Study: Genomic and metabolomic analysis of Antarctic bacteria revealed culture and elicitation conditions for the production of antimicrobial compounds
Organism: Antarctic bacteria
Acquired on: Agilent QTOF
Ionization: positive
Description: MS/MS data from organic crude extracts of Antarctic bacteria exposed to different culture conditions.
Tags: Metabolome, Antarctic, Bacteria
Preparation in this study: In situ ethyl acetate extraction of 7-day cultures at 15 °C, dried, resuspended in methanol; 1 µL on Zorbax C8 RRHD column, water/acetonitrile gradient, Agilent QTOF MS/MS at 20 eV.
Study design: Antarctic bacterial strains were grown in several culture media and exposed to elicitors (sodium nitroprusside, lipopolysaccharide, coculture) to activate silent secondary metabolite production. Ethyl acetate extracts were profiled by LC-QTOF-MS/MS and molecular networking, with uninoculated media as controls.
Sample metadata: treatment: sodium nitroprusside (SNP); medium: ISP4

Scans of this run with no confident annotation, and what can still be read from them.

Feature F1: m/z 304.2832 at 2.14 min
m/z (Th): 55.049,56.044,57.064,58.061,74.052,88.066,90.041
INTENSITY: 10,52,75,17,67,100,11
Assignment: Tentative composition C17H38NO3+. Another ion of the same compound would help confirm this. Some main peaks are unassigned, so the spectrum may be mixed.

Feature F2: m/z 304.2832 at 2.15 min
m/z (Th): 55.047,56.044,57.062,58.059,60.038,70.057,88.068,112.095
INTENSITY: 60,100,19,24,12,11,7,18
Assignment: Tentative composition C17H38NO3+. Another ion of the same compound would help confirm this. Some main peaks are unassigned, so the spectrum may be mixed.

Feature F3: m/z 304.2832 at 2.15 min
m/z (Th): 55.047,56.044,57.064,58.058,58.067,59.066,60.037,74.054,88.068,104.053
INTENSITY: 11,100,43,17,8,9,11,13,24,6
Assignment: Tentative composition C17H38NO3+. Another ion of the same compound would help confirm this. Some main peaks are unassigned, so the spectrum may be mixed.

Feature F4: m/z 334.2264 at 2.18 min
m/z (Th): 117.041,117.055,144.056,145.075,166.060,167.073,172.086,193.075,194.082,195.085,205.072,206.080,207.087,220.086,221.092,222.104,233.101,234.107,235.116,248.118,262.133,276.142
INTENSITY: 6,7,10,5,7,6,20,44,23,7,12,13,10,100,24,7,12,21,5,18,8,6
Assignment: Tentative composition C22H28N3+. Estimated probability 0.57.
Fragment ions: 262.133 C17H16N3+; 248.118 C16H14N3+; 220.086 C14H10N3+; 193.075 C13H9N2+; 172.086 C10H10N3+; 145.075 C9H9N2+; 144.056 C8H6N3+

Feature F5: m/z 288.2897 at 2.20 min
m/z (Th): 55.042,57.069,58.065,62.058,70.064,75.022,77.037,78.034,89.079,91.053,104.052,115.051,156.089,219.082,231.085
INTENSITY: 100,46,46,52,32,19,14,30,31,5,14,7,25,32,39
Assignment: Composition C17H38NO2+; not identified further. Likely class: Fatty Acyls. A better scan would help confirm this. Estimated probability 0.92.
Fragment ions: 57.069 C4H9+

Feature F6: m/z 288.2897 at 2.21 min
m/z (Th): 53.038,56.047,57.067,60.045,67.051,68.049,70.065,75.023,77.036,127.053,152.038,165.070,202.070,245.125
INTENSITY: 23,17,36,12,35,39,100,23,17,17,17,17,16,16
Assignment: Composition C17H38NO2+; not identified further.

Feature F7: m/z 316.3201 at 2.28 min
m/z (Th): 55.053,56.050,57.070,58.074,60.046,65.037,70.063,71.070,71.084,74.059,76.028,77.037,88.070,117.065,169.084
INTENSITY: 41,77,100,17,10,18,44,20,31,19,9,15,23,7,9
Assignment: Composition C19H42NO2+; not identified further. A better scan would help confirm this. Estimated probability 0.91.
Fragment ions: 74.059 C3H8NO+; 71.084 C5H11+; 70.063 C4H8N+; 65.037 C5H5+; 57.070 C4H9+; 56.050 C3H6N+; 55.053 C4H7+
Candidates for C19H38O2 [M+NH4]+, with the chance of each: Methyl stearate, CCCCCCCCCCCCCCCCCC(=O)OC 0.23; 8-methylnonyl 7-methyloctanoate, CC(C)CCCCCCCOC(=O)CCCCCC(C)C 0.03; something else 0.74

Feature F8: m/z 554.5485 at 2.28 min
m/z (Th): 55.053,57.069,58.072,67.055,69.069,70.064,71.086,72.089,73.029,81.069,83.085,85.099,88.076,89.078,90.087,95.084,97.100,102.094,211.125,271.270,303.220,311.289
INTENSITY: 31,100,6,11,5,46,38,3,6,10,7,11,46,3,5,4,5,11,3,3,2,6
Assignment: Tentative composition C35H72NO3+. Estimated probability 0.88.
Fragment ions: 97.100 C7H13+; 95.084 C7H11+; 83.085 C6H11+; 81.069 C6H9+; 73.029 C3H5O2+; 71.086 C5H11+; 69.069 C5H9+; 67.055 C5H7+; 57.069 C4H9+; 55.053 C4H7+

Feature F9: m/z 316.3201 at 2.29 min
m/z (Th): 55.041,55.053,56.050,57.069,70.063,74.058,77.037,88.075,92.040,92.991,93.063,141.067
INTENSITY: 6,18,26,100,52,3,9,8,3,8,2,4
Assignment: Tentatively 2-[2-hydroxyethyl(pentadecyl)amino]ethanol, CCCCCCCCCCCCCCCN(CCO)CCO or a related isomer (C19H41NO2, [M+H]+). Likely class: Organonitrogen compounds. Estimated probability 0.54.
Fragment ions: 88.075 C4H10NO+; 70.063 C4H8N+; 57.069 C4H9+; 56.050 C3H6N+; 55.053 C4H7+
Candidates for C19H41NO2 [M+H]+, with the chance of each: 2-[2-hydroxyethyl(pentadecyl)amino]ethanol, CCCCCCCCCCCCCCCN(CCO)CCO 0.54; something else 0.46

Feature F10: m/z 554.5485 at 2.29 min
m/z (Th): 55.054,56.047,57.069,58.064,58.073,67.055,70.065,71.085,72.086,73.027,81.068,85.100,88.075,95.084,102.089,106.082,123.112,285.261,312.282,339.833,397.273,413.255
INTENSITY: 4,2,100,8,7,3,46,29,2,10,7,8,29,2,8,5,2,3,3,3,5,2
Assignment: Tentative composition C35H72NO3+. Estimated probability 0.88.
Fragment ions: 85.100 C6H13+; 81.068 C6H9+; 73.027 C3H5O2+; 71.085 C5H11+; 57.069 C4H9+

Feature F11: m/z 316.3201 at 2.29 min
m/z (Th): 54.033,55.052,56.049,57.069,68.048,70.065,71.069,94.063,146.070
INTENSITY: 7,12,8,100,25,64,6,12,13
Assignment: Tentatively 2-[2-hydroxyethyl(pentadecyl)amino]ethanol, CCCCCCCCCCCCCCCN(CCO)CCO or a related isomer (C19H41NO2, [M+H]+). Estimated probability 0.55.
Fragment ions: 70.065 C4H8N+; 68.048 C4H6N+; 57.069 C4H9+; 56.049 C3H6N+; 54.033 C3H4N+
Candidates for C19H41NO2 [M+H]+, with the chance of each: 2-[2-hydroxyethyl(pentadecyl)amino]ethanol, CCCCCCCCCCCCCCCN(CCO)CCO 0.55; something else 0.45

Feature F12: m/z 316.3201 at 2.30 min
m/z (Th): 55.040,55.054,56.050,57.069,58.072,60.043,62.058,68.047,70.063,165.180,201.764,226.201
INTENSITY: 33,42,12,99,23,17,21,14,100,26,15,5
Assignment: Composition C19H42NO2+; not identified further. Likely class: Fatty Acyls. A better scan would help confirm this. Estimated probability 0.93.
Fragment ions: 57.069 C4H9+; 55.054 C4H7+

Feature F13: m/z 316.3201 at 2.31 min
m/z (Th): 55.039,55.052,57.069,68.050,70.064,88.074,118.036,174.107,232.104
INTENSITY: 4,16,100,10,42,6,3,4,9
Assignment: Tentatively 2-[2-hydroxyethyl(pentadecyl)amino]ethanol, CCCCCCCCCCCCCCCN(CCO)CCO or a related isomer (C19H41NO2, [M+H]+). Likely class: Organonitrogen compounds. Estimated probability 0.56.
Fragment ions: 88.074 C4H10NO+; 70.064 C4H8N+; 68.050 C4H6N+; 57.069 C4H9+; 55.052 C4H7+
Candidates for C19H41NO2 [M+H]+, with the chance of each: 2-[2-hydroxyethyl(pentadecyl)amino]ethanol, CCCCCCCCCCCCCCCN(CCO)CCO 0.56; something else 0.44

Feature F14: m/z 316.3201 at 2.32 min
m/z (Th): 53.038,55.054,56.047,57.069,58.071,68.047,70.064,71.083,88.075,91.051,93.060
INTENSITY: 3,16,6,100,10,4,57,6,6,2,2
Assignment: Tentatively 2-[2-hydroxyethyl(pentadecyl)amino]ethanol, CCCCCCCCCCCCCCCN(CCO)CCO or a related isomer (C19H41NO2, [M+H]+). Estimated probability 0.56.
Fragment ions: 88.075 C4H10NO+; 70.064 C4H8N+; 57.069 C4H9+; 55.054 C4H7+
Candidates for C19H41NO2 [M+H]+, with the chance of each: 2-[2-hydroxyethyl(pentadecyl)amino]ethanol, CCCCCCCCCCCCCCCN(CCO)CCO 0.56; something else 0.44

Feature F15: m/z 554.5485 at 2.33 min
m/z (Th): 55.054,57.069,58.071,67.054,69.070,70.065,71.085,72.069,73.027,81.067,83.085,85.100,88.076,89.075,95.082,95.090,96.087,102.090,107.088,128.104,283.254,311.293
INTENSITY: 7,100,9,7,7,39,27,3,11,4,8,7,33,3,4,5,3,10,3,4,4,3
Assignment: Tentative composition C35H72NO3+. Estimated probability 0.88.
Fragment ions: 85.100 C6H13+; 83.085 C6H11+; 73.027 C3H5O2+; 71.085 C5H11+; 69.070 C5H9+; 67.054 C5H7+; 57.069 C4H9+; 55.054 C4H7+

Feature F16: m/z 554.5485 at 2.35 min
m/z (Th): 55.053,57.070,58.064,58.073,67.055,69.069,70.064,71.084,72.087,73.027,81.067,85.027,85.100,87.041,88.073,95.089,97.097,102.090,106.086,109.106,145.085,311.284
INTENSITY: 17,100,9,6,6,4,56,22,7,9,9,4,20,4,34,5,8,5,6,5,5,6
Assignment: Tentative composition C35H72NO3+. Estimated probability 0.88.
Fragment ions: 145.085 C7H13O3+; 85.100 C6H13+; 85.027 C4H5O2+; 73.027 C3H5O2+; 71.084 C5H11+; 67.055 C5H7+; 57.070 C4H9+; 55.053 C4H7+

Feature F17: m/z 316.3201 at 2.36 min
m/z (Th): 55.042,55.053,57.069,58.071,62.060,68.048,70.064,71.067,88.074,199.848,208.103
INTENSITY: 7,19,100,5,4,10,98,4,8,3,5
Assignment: Tentatively 2-[2-hydroxyethyl(pentadecyl)amino]ethanol, CCCCCCCCCCCCCCCN(CCO)CCO or a related isomer (C19H41NO2, [M+H]+). Likely class: Organonitrogen compounds. Estimated probability 0.56.
Fragment ions: 88.074 C4H10NO+; 70.064 C4H8N+; 68.048 C4H6N+; 57.069 C4H9+; 55.053 C4H7+
Candidates for C19H41NO2 [M+H]+, with the chance of each: 2-[2-hydroxyethyl(pentadecyl)amino]ethanol, CCCCCCCCCCCCCCCN(CCO)CCO 0.56; something else 0.44

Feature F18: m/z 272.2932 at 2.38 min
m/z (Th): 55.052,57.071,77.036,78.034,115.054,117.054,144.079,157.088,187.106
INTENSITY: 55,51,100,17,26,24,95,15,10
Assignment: Tentative composition C17H38NO+. A better scan would help confirm this. Some main peaks are unassigned, so the spectrum may be mixed.

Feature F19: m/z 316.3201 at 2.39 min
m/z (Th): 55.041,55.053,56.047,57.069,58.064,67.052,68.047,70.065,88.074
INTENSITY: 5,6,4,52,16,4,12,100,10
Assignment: Tentatively 2-[2-hydroxyethyl(pentadecyl)amino]ethanol, CCCCCCCCCCCCCCCN(CCO)CCO or a related isomer (C19H41NO2, [M+H]+). Likely class: Organonitrogen compounds. Estimated probability 0.55.
Fragment ions: 70.065 C4H8N+; 58.064 C3H8N+; 57.069 C4H9+; 55.053 C4H7+
Candidates for C19H41NO2 [M+H]+, with the chance of each: 2-[2-hydroxyethyl(pentadecyl)amino]ethanol, CCCCCCCCCCCCCCCN(CCO)CCO 0.55; something else 0.45

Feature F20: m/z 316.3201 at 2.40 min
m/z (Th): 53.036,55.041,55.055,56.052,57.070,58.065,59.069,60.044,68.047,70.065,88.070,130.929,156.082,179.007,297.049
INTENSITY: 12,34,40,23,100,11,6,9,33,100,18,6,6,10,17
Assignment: Tentatively 2-[2-hydroxyethyl(pentadecyl)amino]ethanol, CCCCCCCCCCCCCCCN(CCO)CCO or a related isomer (C19H41NO2, [M+H]+). Likely class: Organonitrogen compounds. Estimated probability 0.54.
Fragment ions: 70.065 C4H8N+; 60.044 C2H6NO+; 58.065 C3H8N+; 57.070 C4H9+; 55.055 C4H7+
Candidates for C19H41NO2 [M+H]+, with the chance of each: 2-[2-hydroxyethyl(pentadecyl)amino]ethanol, CCCCCCCCCCCCCCCN(CCO)CCO 0.54; something else 0.46

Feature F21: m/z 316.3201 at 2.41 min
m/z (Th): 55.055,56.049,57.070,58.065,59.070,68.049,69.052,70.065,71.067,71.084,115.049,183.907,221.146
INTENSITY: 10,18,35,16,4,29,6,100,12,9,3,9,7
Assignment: Tentatively 2-[2-hydroxyethyl(pentadecyl)amino]ethanol, CCCCCCCCCCCCCCCN(CCO)CCO or a related isomer (C19H41NO2, [M+H]+). Likely class: Organonitrogen compounds. Estimated probability 0.52.
Fragment ions: 70.065 C4H8N+; 68.049 C4H6N+; 58.065 C3H8N+; 57.070 C4H9+; 56.049 C3H6N+; 55.055 C4H7+
Candidates for C19H41NO2 [M+H]+, with the chance of each: 2-[2-hydroxyethyl(pentadecyl)amino]ethanol, CCCCCCCCCCCCCCCN(CCO)CCO 0.52; something else 0.48

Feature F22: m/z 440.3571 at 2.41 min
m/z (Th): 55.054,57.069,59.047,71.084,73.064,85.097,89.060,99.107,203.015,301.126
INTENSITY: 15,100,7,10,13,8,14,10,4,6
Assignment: C22H50NO7+; most likely C22H46O7 as [M+NH4]+. No structure assigned. Likely class: Organooxygen compounds. Estimated probability 0.83.
Fragment ions: 89.060 C4H9O2+; 73.064 C4H9O+; 57.069 C4H9+; 55.054 C4H7+
Candidates for C22H46O7 [M+NH4]+, with the chance of each: CCCCCCCCCCOCCOCCOCCOCCOCCOCCO 0.50; something else 0.50
